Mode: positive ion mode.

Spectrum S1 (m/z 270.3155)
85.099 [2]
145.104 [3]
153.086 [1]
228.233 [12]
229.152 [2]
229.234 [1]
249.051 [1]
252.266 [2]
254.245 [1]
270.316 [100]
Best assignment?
Ion formula probably C18H40N+. Retention 7.3 min.

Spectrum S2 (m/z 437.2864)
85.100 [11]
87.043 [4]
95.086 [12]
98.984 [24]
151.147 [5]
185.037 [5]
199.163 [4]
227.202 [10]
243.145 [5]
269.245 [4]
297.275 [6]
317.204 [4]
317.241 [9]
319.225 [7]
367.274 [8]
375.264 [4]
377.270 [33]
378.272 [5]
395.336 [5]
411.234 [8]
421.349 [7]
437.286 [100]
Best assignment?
Ion formula probably C23H42NaO6+. A better scan would help confirm this. Retention 7.3 min.

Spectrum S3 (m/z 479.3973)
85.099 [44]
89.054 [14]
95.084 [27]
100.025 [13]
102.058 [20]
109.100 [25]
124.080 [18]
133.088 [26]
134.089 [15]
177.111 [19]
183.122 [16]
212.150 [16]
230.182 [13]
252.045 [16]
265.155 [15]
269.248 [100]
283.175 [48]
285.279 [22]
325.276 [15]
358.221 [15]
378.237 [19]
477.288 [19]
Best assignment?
Ion formula probably C26H55O7+. A better scan would help confirm this. Retention 7.3 min.

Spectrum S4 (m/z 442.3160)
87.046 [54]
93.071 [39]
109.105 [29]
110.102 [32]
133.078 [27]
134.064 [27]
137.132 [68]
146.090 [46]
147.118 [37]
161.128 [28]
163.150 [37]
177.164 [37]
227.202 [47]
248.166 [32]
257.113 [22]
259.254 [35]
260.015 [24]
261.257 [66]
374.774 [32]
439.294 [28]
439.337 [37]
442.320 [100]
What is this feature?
The ion is C24H44NO6+. Retention 7.3 min.

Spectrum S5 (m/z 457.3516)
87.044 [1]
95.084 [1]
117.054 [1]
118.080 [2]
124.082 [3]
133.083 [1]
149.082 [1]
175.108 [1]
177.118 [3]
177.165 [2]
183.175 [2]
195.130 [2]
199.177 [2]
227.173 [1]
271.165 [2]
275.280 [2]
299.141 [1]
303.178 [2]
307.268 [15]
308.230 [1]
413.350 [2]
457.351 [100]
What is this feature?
Ion formula probably C26H49O6+. A better scan would help confirm this. Retention 7.3 min.

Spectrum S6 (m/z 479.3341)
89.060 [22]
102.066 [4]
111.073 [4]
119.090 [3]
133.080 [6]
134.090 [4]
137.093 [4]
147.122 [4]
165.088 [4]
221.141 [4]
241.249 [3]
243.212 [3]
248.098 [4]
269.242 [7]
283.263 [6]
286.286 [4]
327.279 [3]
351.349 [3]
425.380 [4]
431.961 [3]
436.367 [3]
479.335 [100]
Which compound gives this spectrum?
Ion formula probably C28H47O6+. A better scan would help confirm this. Retention 7.3 min.

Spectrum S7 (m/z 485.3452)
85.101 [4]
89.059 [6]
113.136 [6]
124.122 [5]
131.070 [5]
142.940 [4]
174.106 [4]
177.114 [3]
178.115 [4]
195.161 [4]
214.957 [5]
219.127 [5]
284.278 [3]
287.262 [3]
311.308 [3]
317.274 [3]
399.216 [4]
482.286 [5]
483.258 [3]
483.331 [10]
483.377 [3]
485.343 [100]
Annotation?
Ion formula probably C27H49O7+. A better scan would help confirm this. Retention 7.3 min.

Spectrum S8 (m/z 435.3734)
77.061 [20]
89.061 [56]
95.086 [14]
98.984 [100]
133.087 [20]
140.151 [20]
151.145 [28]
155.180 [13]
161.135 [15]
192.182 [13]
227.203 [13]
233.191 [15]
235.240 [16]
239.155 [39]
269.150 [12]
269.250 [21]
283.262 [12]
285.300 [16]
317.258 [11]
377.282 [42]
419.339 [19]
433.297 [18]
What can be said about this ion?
Low-mass fragments fit 155.180 C11H23+, 95.086 C7H11+. Retention 7.3 min.

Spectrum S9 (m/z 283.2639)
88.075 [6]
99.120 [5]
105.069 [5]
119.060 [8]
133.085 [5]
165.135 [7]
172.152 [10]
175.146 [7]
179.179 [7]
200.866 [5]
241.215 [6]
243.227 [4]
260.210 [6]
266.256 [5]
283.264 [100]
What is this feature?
Ion formula probably C18H35O2+. A better scan would help confirm this. Retention 7.3 min.

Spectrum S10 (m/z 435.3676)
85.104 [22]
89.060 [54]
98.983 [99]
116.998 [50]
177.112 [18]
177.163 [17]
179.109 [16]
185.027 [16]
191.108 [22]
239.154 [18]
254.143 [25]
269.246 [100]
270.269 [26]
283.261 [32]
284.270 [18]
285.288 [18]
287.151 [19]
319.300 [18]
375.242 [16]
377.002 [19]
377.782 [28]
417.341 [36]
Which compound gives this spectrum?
The ion is C24H51O6+. A better scan would help confirm this. Retention 7.3 min.

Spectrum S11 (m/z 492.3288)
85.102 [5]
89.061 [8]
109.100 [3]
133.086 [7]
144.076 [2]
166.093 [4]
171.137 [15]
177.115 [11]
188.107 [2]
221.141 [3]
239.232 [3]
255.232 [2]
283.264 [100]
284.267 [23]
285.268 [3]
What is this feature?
Ion formula probably C28H46NO6+. A better scan would help confirm this. Retention 7.3 min.
Assigned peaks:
171.137 = C10H19O2+
283.264 = C18H35O2+

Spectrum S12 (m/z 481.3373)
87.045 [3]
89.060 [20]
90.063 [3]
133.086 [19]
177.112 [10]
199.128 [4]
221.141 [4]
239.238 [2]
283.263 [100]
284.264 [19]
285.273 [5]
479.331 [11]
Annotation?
Low-mass fragments fit 89.060 C4H9O2+. Retention 7.3 min.

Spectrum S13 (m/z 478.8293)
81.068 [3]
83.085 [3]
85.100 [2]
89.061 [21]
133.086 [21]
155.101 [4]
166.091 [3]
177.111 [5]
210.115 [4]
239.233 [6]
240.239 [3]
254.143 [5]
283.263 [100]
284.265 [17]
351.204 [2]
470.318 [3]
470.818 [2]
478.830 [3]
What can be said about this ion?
Low-mass fragments fit 89.061 C4H9O2+. Retention 7.4 min.

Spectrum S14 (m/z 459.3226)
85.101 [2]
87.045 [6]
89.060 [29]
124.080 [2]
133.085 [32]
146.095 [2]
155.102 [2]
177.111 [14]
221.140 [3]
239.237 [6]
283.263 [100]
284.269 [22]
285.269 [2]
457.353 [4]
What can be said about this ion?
Ion formula probably C27H43N2O4+. A better scan would help confirm this. Retention 7.4 min.
Assigned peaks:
239.237 = C16H31O+
283.263 = C18H35O2+

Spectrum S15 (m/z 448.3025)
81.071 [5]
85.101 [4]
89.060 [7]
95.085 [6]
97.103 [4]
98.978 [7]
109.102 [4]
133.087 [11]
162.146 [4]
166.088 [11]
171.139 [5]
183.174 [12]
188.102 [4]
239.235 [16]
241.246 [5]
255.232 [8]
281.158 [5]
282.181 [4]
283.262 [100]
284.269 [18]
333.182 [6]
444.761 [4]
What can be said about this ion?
Ion formula probably C26H42NO5+. A better scan would help confirm this. Retention 7.4 min.
Assigned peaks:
95.085 = C7H11+
171.139 = C10H19O2+
183.174 = C12H23O+
239.235 = C16H31O+
255.232 = C16H31O2+
283.262 = C18H35O2+

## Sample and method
Sample origin: Homo sapiens
Instrument: maXis
Preparation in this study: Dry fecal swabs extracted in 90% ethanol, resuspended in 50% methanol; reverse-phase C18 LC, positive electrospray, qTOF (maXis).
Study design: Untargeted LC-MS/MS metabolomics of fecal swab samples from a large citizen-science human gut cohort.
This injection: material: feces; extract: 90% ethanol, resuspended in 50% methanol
Data set: AmericanGut3K dataset
Tags: Fecal
